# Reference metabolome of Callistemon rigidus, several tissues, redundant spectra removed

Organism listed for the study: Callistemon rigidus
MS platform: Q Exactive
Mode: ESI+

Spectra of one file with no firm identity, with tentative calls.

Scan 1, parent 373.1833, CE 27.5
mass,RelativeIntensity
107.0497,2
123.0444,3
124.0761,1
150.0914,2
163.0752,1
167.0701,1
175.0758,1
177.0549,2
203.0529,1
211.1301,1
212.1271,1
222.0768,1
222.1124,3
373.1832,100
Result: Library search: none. Formula: undetermined. Precursor loses C6H10O5 to 211.1301. Fragments with one fitting formula: 150.0914 C9H12NO+, 124.0761 C7H10NO+, 123.0444 C7H7O2+, 107.0497 C7H7O+.

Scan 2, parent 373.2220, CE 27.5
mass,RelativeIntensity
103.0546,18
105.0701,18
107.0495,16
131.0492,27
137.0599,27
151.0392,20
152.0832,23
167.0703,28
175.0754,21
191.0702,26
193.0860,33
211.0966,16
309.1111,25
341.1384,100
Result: Tentative composition C19H33O7+. Confidence 0.60.
Assigned peaks: m/z 103.0546 C8H7+ | m/z 105.0701 C8H9+ | m/z 107.0495 C7H7O+ | m/z 131.0492 C9H7O+ | m/z 137.0599 C8H9O2+ | m/z 151.0392 C8H7O3+ | m/z 152.0832 C9H12O2+• | m/z 167.0703 C9H11O3+ | m/z 175.0754 C11H11O2+ (loss of C8H22O5) | m/z 191.0702 C11H11O3+ (loss of C8H22O4) | m/z 193.0860 C11H13O3+ (loss of C8H20O4) | m/z 211.0966 C11H15O4+ (loss of C8H18O3)

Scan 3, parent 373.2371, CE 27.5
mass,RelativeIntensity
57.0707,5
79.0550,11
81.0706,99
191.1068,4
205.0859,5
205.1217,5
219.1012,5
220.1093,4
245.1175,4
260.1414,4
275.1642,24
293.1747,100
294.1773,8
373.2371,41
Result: C23H33O4+; most likely C23H32O4 as [M+H]+. No structure assigned. Confidence 0.84.
Assigned peaks: m/z 57.0707 C4H9+ | m/z 79.0550 C6H7+ | m/z 81.0706 C6H9+ | m/z 205.0859 C12H13O3+ (loss of C11H20O) | m/z 205.1217 C13H17O2+ (loss of C10H16O2) | m/z 219.1012 C13H15O3+ (loss of C10H18O) | m/z 275.1642 C17H23O3+ (loss of C6H10O) | m/z 293.1747 C17H25O4+ (loss of C6H8) | m/z 373.2371 C23H33O4+ (precursor)
